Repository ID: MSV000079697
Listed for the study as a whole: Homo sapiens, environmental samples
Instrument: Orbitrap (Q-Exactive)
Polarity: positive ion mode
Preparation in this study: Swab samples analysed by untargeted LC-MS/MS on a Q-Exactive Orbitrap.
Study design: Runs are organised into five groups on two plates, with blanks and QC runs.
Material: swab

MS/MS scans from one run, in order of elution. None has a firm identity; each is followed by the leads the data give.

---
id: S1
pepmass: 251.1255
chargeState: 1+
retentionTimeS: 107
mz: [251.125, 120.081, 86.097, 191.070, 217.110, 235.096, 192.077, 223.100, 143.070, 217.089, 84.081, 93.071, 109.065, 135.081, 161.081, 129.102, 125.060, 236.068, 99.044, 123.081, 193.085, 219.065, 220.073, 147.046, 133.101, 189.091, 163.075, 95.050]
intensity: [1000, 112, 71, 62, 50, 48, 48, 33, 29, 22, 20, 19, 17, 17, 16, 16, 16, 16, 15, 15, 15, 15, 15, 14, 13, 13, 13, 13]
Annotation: Small ions: 129.102 C6H13N2O+, 125.060 C7H9O2+, 120.081 C8H10N+, 109.065 C7H9O+, 99.044 C5H7O2+, 95.050 C6H7O+, 86.097 C5H12N+, 84.081 C5H10N+. No formula scored well. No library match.

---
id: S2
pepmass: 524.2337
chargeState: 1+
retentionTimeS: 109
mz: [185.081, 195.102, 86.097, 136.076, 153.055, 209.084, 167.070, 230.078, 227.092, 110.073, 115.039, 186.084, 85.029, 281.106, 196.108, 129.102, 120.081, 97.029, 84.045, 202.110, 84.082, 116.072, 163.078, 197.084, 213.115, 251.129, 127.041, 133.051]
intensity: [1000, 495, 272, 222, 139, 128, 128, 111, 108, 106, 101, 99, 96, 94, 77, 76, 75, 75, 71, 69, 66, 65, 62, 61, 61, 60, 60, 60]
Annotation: The ion is C22H38NO13+. A better scan would help confirm this. (p = 0.96).
Peak formulas, by exact mass: 85.029 = C4H5O2+; 97.029 = C5H5O2+; 115.039 = C5H7O3+; 153.055 = C8H9O3+; 167.070 = C9H11O3+; 185.081 = C9H13O4+; 195.102 = C11H15O3+; 209.084 = C14H11NO+•; 227.092 = C11H15O5+; 230.078 = C10H14O6+•; 251.129 = C14H19O4+

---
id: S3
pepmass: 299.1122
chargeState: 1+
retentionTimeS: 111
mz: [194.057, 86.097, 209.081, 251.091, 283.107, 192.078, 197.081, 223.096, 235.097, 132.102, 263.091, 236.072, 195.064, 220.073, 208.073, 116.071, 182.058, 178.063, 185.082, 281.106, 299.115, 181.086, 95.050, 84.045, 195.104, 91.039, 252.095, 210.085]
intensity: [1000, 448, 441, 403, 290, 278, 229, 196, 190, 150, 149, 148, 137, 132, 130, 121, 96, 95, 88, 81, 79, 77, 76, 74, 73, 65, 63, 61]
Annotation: Mass differences fit 2 H2O to 263.091, CH2O2 + H2O to 235.097. Small ions: 132.102 C6H14NO2+, 116.071 C5H10NO2+, 95.050 C6H7O+, 91.039 C3H7O3+, 86.097 C5H12N+, 84.045 C4H6NO+. No formula scored well. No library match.

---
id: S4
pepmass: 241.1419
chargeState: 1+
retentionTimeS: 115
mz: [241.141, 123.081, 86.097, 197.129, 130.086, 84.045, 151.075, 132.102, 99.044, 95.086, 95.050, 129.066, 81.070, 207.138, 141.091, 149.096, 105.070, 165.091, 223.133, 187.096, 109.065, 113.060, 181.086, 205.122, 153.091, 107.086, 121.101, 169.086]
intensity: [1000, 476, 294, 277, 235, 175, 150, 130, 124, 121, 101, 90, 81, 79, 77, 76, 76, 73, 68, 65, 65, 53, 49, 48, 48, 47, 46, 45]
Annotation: Small ions: 149.096 C10H13O+, 141.091 C8H13O2+, 132.102 C6H14NO2+, 113.060 C6H9O2+, 109.065 C7H9O+, 107.086 C8H11+, 105.070 C8H9+, 99.044 C5H7O2+, 95.086 C7H11+, 86.097 C5H12N+. No formula scored well. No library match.

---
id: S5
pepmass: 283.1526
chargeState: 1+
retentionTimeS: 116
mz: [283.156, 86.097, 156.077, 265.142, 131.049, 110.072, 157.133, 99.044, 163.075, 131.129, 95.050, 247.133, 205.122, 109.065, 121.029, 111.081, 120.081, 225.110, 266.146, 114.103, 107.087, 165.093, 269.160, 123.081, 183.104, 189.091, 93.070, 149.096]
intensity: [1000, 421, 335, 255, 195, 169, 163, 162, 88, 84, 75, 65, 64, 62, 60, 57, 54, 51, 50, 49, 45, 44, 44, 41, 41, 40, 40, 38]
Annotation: Mass differences fit H2O to 265.142. Small ions: 157.133 C8H17N2O+, 156.077 C6H10N3O2+, 149.096 C10H13O+, 131.129 C5H15N4+, 120.081 C8H10N+, 114.103 C5H12N3+, 111.081 C7H11O+, 109.065 C7H9O+, 99.044 C5H7O2+, 95.050 C6H7O+, 93.070 C7H9+, 86.097 C5H12N+. No formula scored well. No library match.

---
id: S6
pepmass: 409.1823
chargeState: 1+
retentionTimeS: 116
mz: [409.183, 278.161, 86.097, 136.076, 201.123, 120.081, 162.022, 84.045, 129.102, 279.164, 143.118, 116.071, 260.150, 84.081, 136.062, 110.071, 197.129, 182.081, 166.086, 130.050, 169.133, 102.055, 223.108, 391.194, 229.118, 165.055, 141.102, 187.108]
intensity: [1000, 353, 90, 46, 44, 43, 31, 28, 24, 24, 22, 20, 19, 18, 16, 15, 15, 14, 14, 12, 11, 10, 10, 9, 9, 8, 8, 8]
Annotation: Small ions: 143.118 C7H15N2O+, 136.076 C8H10NO+, 129.102 C6H13N2O+, 120.081 C8H10N+, 116.071 C5H10NO2+, 86.097 C5H12N+, 84.081 C5H10N+, 84.045 C4H6NO+. Tentative formulas, best first: C16H29N2O10+, score 0.40. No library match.

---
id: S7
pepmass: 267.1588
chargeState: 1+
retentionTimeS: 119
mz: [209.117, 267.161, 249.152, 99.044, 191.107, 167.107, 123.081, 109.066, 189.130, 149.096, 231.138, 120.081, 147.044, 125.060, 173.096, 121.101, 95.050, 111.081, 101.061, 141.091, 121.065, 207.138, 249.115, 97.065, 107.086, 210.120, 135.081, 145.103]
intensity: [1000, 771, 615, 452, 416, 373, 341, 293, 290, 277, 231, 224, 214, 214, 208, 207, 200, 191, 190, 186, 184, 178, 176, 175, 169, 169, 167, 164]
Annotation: Mass differences fit 2 H2O to 231.138, C2H4O2 to 207.138. Small ions: 149.096 C10H13O+, 141.091 C8H13O2+, 125.060 C7H9O2+, 121.065 C8H9O+, 120.081 C8H10N+, 111.081 C7H11O+, 107.086 C8H11+, 99.044 C5H7O2+, 97.065 C6H9O+, 95.050 C6H7O+. No formula scored well. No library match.

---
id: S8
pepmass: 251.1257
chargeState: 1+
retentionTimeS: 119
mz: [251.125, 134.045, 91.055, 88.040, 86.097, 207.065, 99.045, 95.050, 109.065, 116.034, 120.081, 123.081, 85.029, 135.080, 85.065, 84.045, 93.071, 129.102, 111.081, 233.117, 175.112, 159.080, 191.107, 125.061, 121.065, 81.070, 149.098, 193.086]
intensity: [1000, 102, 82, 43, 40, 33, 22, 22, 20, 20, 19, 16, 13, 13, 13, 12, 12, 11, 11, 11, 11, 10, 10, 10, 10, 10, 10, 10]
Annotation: Small ions: 129.102 C6H13N2O+, 120.081 C8H10N+, 116.034 C4H6NO3+, 111.081 C7H11O+, 109.065 C7H9O+, 99.045 C5H7O2+, 95.050 C6H7O+, 88.040 C3H6NO2+, 86.097 C5H12N+, 85.065 C5H9O+, 85.029 C4H5O2+, 84.045 C4H6NO+, 81.070 C6H9+. No formula scored well. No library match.

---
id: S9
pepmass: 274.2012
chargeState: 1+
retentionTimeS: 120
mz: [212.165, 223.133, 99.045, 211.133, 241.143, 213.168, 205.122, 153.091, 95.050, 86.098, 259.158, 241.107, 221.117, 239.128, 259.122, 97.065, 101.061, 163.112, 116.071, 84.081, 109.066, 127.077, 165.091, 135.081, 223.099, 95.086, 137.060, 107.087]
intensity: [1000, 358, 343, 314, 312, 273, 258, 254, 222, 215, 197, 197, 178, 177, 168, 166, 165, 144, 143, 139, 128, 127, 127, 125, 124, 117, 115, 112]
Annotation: Best ion formula, uncertain: C14H28NO4+. A better scan would help confirm this.

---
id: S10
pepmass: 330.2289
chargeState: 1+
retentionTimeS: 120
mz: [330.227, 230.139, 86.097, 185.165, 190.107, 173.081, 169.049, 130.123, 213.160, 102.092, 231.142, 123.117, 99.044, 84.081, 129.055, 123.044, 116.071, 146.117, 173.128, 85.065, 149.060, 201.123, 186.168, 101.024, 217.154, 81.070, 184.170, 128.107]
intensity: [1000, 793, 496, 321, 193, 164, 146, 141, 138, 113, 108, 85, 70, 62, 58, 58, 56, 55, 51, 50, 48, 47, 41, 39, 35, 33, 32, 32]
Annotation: Best ion formula, uncertain: C17H32NO5+. A better scan would help confirm this. (p = 0.73).
Peak formulas, by exact mass: 81.070 = C6H9+; 84.081 = C5H10N+; 85.065 = C5H9O+; 86.097 = C5H12N+; 99.044 = C5H7O2+; 101.024 = C4H5O3+; 102.092 = C5H12NO+; 116.071 = C5H10NO2+; 123.044 = C7H7O2+; 123.117 = C9H15+; 128.107 = C7H14NO+; 129.055 = C6H9O3+; 130.123 = C7H16NO+; 146.117 = C7H16NO2+; 149.060 = C9H9O2+; 169.049 = C8H9O4+; 173.081 = C8H13O4+; 184.170 = C11H22NO+; 190.107 = C8H16NO4+; 230.139 = C11H20NO4+; 330.227 = precursor

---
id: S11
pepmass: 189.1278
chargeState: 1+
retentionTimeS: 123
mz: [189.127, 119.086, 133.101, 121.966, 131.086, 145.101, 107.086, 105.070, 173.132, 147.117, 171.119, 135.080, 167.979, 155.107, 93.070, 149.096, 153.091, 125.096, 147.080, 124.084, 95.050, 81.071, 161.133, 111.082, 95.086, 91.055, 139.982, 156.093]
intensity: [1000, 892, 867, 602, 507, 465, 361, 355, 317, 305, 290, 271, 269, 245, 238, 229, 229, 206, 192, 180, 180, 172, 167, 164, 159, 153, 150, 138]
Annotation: Mass differences fit CO to 161.133, C2H2O to 147.117, C3H6 to 147.080, C6H6 to 111.082. Small ions: 173.132 C13H17+, 161.133 C12H17+, 149.096 C10H13O+, 147.117 C11H15+, 145.101 C11H13+, 131.086 C10H11+, 119.086 C9H11+, 107.086 C8H11+, 105.070 C8H9+, 95.086 C7H11+, 95.050 C6H7O+, 93.070 C7H9+, 91.055 C7H7+, 81.071 C6H9+. No formula scored well. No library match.

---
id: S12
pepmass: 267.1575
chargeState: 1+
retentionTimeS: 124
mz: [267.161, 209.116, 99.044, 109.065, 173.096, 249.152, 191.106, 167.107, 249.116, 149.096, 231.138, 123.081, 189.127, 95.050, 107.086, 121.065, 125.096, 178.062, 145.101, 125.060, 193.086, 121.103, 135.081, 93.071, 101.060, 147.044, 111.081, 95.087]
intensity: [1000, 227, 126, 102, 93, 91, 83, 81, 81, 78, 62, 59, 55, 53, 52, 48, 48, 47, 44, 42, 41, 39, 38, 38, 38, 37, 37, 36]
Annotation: Small ions: 149.096 C10H13O+, 145.101 C11H13+, 125.060 C7H9O2+, 121.065 C8H9O+, 111.081 C7H11O+, 109.065 C7H9O+, 107.086 C8H11+, 101.060 C5H9O2+, 99.044 C5H7O2+. No formula scored well. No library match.

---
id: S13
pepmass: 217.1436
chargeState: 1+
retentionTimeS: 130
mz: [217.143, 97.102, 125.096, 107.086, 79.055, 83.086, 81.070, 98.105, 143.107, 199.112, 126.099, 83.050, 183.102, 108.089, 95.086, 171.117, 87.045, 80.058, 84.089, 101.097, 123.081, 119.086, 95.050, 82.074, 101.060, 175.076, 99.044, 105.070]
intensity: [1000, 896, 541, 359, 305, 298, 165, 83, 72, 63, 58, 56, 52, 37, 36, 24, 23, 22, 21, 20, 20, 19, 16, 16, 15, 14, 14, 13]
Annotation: Tentatively the lipid MG 8:0;O (C11H22O5, [M+H-H2O]+). (p = 0.69).
Peak formulas, by exact mass: 79.055 = C6H7+; 81.070 = C6H9+; 83.050 = C5H7O+; 83.086 = C6H11+; 95.086 = C7H11+; 97.102 = C7H13+; 107.086 = C8H11+; 143.107 = C8H15O2+ (C3H6O2 lost); 183.102 = C10H15O3+ (CH6O lost); 217.143 = precursor

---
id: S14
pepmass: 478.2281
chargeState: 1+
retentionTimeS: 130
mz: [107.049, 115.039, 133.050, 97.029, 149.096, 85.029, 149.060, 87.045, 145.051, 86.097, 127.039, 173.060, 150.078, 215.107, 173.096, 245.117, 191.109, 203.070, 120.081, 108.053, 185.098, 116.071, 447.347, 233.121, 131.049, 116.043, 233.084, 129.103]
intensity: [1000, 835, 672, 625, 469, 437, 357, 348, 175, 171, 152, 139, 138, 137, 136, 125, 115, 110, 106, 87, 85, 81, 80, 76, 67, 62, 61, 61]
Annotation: [M+NH4]+ of C21H32O11; a weak lead is CC(CCc1ccc(O)cc1)OC1OC(COC2OCC(O)(CO)C2O)C(O)C(O)C1O or something close to it. (p = 0.62).
Structure candidates for C21H32O11 [M+NH4]+, most likely first: CC(CCc1ccc(O)cc1)OC1OC(COC2OCC(O)(CO)C2O)C(O)C(O)C1O: 0.62; CC(CCc1ccc(O)cc1)OC1OC(COC2OC(CO)C(O)C2O)C(O)C(O)C1O: 0.06; CC(CCc1ccc(O)cc1)OC1OC(COC2OCC(O)C(O)C2O)C(O)C(O)C1O: 0.03; other: 0.29
Peak formulas, by exact mass: 85.029 = C4H5O2+; 87.045 = C4H7O2+; 97.029 = C5H5O2+; 107.049 = C7H7O+; 115.039 = C5H7O3+; 127.039 = C6H7O3+; 131.049 = C9H7O+; 133.050 = C5H9O4+; 149.060 = C9H9O2+; 149.096 = C10H13O+; 173.060 = C11H9O2+; 173.096 = C12H13O+; 203.070 = C12H11O3+; 215.107 = C14H15O2+; 245.117 = C15H17O3+

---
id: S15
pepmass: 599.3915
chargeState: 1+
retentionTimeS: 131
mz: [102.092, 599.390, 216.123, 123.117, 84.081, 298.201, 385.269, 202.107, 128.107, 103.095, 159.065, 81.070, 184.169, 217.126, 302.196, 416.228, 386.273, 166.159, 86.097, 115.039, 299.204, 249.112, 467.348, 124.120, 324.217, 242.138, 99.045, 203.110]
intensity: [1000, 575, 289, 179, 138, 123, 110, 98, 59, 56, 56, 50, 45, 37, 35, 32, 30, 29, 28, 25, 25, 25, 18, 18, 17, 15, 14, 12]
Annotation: Small ions: 128.107 C7H14NO+, 123.117 C9H15+, 102.092 C5H12NO+, 84.081 C5H10N+. Tentative formulas, best first: C31H55N2O9+, score 0.17. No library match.

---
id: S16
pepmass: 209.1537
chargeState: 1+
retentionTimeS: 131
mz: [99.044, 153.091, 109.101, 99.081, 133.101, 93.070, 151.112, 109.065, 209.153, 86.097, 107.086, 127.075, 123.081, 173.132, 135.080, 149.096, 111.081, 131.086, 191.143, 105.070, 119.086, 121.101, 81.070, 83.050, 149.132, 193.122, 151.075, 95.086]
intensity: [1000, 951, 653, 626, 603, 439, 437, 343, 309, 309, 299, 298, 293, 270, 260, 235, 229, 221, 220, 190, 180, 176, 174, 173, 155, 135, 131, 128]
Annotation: Mass differences fit H2O to 191.143, 2 H2O to 173.132, C4H8 to 153.091, C2H4O2 to 149.132. Small ions: 151.112 C10H15O+, 149.132 C11H17+, 149.096 C10H13O+, 127.075 C7H11O2+, 119.086 C9H11+, 111.081 C7H11O+, 109.101 C8H13+, 109.065 C7H9O+, 107.086 C8H11+, 105.070 C8H9+, 99.081 C6H11O+, 99.044 C5H7O2+, 95.086 C7H11+, 93.070 C7H9+, 86.097 C5H12N+, 83.050 C5H7O+, 81.070 C6H9+. No formula scored well. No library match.

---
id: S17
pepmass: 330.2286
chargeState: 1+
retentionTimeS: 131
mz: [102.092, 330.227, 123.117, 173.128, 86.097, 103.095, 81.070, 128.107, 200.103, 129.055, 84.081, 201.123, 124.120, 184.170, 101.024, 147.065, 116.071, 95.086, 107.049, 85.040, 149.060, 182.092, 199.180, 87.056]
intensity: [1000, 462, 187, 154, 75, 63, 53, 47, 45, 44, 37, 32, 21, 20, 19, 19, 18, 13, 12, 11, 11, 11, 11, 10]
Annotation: C17H32NO5+; most likely C17H31NO5 as [M+H]+. No structure assigned. Class: Fatty Acyls. (p = 0.89).
Structure candidates for C17H31NO5 [M+H]+, most likely first: CCOC(=O)CCC(=O)OC1CC(C)(C)N(CCO)C(C)(C)C1 (in silico): 0.20; CCOC(=O)CCC(=O)OC(C)N1C(C)(C)CC(O)CC1(C)C: 0.03; other: 0.77
Peak formulas, by exact mass: 81.070 = C6H9+; 86.097 = C5H12N+; 102.092 = C5H12NO+; 123.117 = C9H15+; 128.107 = C7H14NO+; 129.055 = C6H9O3+; 330.227 = precursor

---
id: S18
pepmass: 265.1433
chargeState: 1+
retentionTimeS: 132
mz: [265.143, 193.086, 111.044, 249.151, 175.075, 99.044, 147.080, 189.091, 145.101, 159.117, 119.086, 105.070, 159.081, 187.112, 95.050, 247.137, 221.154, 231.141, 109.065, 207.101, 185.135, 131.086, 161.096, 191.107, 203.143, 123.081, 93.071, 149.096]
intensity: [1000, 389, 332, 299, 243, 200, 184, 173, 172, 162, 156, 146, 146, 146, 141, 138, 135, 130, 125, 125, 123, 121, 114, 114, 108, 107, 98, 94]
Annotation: C15H21O4+; most likely C15H20O4 as [M+H]+. No structure assigned. (p = 0.84).
Peak formulas, by exact mass: 95.050 = C6H7O+; 99.044 = C5H7O2+; 105.070 = C8H9+; 109.065 = C7H9O+; 111.044 = C6H7O2+; 119.086 = C9H11+; 131.086 = C10H11+; 145.101 = C11H13+; 147.080 = C10H11O+; 149.096 = C10H13O+; 159.081 = C11H11O+; 159.117 = C12H15+; 161.096 = C11H13O+; 175.075 = C11H11O2+ (C4H10O2 lost); 187.112 = C13H15O+ (C2H6O3 lost); 189.091 = C12H13O2+ (C3H8O2 lost); 191.107 = C12H15O2+ (C3H6O2 lost); 193.086 = C11H13O3+ (C4H8O lost); 203.143 = C14H19O+ (CH2O3 lost); 207.101 = C12H15O3+ (C3H6O lost); 221.154 = C14H21O2+ (CO2 lost); 265.143 = precursor

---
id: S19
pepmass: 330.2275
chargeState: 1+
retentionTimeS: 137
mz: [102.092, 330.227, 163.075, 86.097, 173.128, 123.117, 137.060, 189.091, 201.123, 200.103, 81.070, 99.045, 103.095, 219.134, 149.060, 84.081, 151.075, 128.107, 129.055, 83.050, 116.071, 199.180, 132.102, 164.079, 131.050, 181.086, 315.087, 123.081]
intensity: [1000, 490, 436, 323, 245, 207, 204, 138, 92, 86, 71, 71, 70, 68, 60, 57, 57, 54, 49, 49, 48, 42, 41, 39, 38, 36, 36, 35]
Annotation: C17H32NO5+; most likely C17H31NO5 as [M+H]+. No structure assigned. A better scan would help confirm this. (p = 0.84).
Structure candidates for C17H31NO5 [M+H]+, most likely first: CCOC(=O)CCC(=O)OC1CC(C)(C)N(CCO)C(C)(C)C1 (in silico): 0.16; CCOC(=O)CCC(=O)OC(C)N1C(C)(C)CC(O)CC1(C)C: 0.03; other: 0.81
Peak formulas, by exact mass: 81.070 = C6H9+; 83.050 = C5H7O+; 84.081 = C5H10N+; 86.097 = C5H12N+; 99.045 = C5H7O2+; 102.092 = C5H12NO+; 116.071 = C5H10NO2+; 123.117 = C9H15+; 128.107 = C7H14NO+; 129.055 = C6H9O3+; 132.102 = C6H14NO2+; 137.060 = C8H9O2+; 149.060 = C9H9O2+; 151.075 = C9H11O2+; 163.075 = C10H11O2+; 330.227 = precursor
